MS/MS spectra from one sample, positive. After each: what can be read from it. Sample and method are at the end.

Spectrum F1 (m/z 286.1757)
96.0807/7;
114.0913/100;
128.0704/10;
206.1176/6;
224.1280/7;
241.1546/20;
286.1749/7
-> Precursor loses CH3NO to 241.1546. Ranked ion formulas (unconfirmed): C13H24N3O4+ (100% of fragment height). If right, neutral C13H23N3O4, [M+H]+. Under C13H24N3O4+: peaks explained: 241.1546 C12H21N2O3+, 224.1280 C12H18NO3+, 206.1176 C12H16NO2+, 128.0704 C6H10NO2+, 114.0913 C6H12NO+, 96.0807 C6H10N+. It comes off at 179 s.

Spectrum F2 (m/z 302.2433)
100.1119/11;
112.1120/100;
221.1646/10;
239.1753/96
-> Ranked ion formulas (unconfirmed): C15H32N3O3+ (100% of fragment height). If right, neutral C15H31N3O3, [M+H]+. Under C15H32N3O3+: peaks explained: 239.1753 C13H23N2O2+, 221.1646 C13H21N2O+, 112.1120 C7H14N+, 100.1119 C6H14N+. It comes off at 189 s.

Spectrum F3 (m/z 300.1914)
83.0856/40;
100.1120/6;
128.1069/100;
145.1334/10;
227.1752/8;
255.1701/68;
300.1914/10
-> Best ion formula, uncertain: C14H26N3O4+. Estimated probability 0.86. It comes off at 230 s.
Fragment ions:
83.0856 = C6H11+
100.1120 = C6H14N+
128.1069 = C7H14NO+
145.1334 = C7H17N2O+
227.1752 = C12H23N2O2+ loss of C2H3NO2
255.1701 = C13H23N2O3+ loss of CH3NO
300.1914 = C14H26N3O4+ (precursor)

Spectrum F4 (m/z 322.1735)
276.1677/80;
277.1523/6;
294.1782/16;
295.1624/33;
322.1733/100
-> Likely formula C14H25N3O4 ([M+Na]+, ion C14H25N3NaO4+). Estimated probability 0.70. It comes off at 231 s.
Fragment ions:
276.1677 = C13H23N3NaO2+ loss of CH2O2
277.1523 = C13H22N2NaO3+ loss of CH3NO
294.1782 = C13H25N3NaO3+ loss of CO
295.1624 = C13H24N2NaO4+ loss of HCN
322.1733 = C14H25N3NaO4+ (precursor)

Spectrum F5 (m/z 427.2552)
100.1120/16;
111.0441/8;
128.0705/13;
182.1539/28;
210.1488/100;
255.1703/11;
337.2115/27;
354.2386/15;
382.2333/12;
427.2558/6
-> Precursor loses CH3NO to 382.2333. Ranked ion formulas (unconfirmed): C20H35N4O6+ (100% of fragment height). If right, neutral C20H34N4O6, [M+H]+. Under C20H35N4O6+: peaks explained: 382.2333 C19H32N3O5+, 354.2386 C18H32N3O4+, 337.2115 C18H29N2O4+, 255.1703 C13H23N2O3+, 210.1488 C12H20NO2+, 182.1539 C11H20NO+, 128.0705 C6H10NO2+, 111.0441 C6H7O2+, 100.1120 C6H14N+. It comes off at 278 s.

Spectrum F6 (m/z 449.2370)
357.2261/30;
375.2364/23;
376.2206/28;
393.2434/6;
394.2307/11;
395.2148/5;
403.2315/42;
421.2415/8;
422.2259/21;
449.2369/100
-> Precursor loses HCN to 422.2259, CO to 421.2415, CH2O2 to 403.2315, C2H2O3 to 375.2364. Ranked ion formulas (unconfirmed): C20H34N4NaO6+ (81% of fragment height). It comes off at 278 s.

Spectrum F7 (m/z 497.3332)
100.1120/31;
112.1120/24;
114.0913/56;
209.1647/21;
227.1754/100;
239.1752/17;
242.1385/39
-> Low-mass fragments fit 114.0913 C6H12NO+, 112.1120 C7H14N+, 100.1120 C6H14N+. Ranked ion formulas (unconfirmed): C25H45N4O6+ (98% of fragment height). It comes off at 285 s.

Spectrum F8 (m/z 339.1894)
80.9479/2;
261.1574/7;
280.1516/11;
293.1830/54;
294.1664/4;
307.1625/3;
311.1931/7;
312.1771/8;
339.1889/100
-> Precursor loses CH2O2 to 293.1830. Ranked ion formulas (unconfirmed): C15H28N2NaO5+ (88% of fragment height). It comes off at 313 s.

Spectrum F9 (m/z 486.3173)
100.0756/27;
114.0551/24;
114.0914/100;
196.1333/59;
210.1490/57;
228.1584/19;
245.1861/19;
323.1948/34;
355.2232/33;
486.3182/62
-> Tentatively O=C(O)CCCCCNC(=O)CCCCCNC(=O)CCCCCNC(=O)CCCCC(=O)O or a related isomer (C24H43N3O7, [M+H]+). Estimated probability 0.51. It comes off at 324 s.
Fragment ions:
100.0756 = C5H10NO+
114.0551 = C5H8NO2+
114.0914 = C6H12NO+
196.1333 = C11H18NO2+
210.1490 = C12H20NO2+
228.1584 = C12H22NO3+
245.1861 = C12H25N2O3+
355.2232 = C18H31N2O5+
486.3182 = C24H44N3O7+ (precursor)

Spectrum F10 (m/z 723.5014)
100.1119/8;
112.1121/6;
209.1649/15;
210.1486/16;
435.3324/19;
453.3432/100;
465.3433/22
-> Low-mass fragments fit 112.1121 C7H14N+, 100.1119 C6H14N+. It comes off at 325 s.

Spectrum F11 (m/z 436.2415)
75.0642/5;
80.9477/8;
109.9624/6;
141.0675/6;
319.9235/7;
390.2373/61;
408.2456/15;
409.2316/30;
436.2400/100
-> Likely formula C20H35N3O6 ([M+Na]+, ion C20H35N3NaO6+). This ion alone may not settle the call. Estimated probability 0.85. It comes off at 328 s.
Fragment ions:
390.2373 = C19H33N3NaO4+ loss of CH2O2
408.2456 = C19H35N3NaO5+ loss of CO
409.2316 = C19H34N2NaO6+ loss of HCN
436.2400 = C20H35N3NaO6+ (precursor)

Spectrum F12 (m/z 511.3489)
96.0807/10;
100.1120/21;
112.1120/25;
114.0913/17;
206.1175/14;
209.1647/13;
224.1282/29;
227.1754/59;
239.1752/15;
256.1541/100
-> Low-mass fragments fit 114.0913 C6H12NO+, 112.1120 C7H14N+, 100.1120 C6H14N+, 96.0807 C6H10N+. Ranked ion formulas (unconfirmed): C26H47N4O6+ (100% of fragment height). It comes off at 337 s.

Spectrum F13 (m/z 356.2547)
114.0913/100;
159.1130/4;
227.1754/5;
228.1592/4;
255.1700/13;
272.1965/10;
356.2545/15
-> Likely formula C18H33N3O4 ([M+H]+, ion C18H34N3O4+). Class: Fatty Acyls. Estimated probability 0.87. It comes off at 339 s.
Fragment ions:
114.0913 = C6H12NO+
159.1130 = C7H15N2O2+
227.1754 = C12H23N2O2+
228.1592 = C12H22NO3+
255.1700 = C13H23N2O3+
272.1965 = C13H26N3O3+ loss of C5H8O
356.2545 = C18H34N3O4+ (precursor)

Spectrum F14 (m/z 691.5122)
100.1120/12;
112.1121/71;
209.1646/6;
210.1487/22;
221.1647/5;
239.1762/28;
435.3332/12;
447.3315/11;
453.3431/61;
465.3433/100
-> Low-mass fragments fit 112.1121 C7H14N+, 100.1120 C6H14N+. It comes off at 339 s.

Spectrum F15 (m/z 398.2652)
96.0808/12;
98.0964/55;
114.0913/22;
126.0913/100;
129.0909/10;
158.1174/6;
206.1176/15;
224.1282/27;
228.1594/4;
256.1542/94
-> Best ion formula, uncertain: C20H36N3O5+. Estimated probability 0.84. It comes off at 344 s.
Fragment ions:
96.0808 = C6H10N+
98.0964 = C6H12N+
114.0913 = C6H12NO+
126.0913 = C7H12NO+
129.0909 = C7H13O2+
158.1174 = C8H16NO2+
206.1176 = C12H16NO2+
224.1282 = C12H18NO3+
228.1594 = C12H22NO3+
256.1542 = C13H22NO4+

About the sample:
Acquired on: Q Exactive
Study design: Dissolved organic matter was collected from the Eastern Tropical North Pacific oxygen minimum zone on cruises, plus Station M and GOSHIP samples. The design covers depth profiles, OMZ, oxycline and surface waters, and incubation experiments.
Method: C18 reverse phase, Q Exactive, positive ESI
Run type: blank
Title: Lab ETNP 2017 and 2018
MassIVE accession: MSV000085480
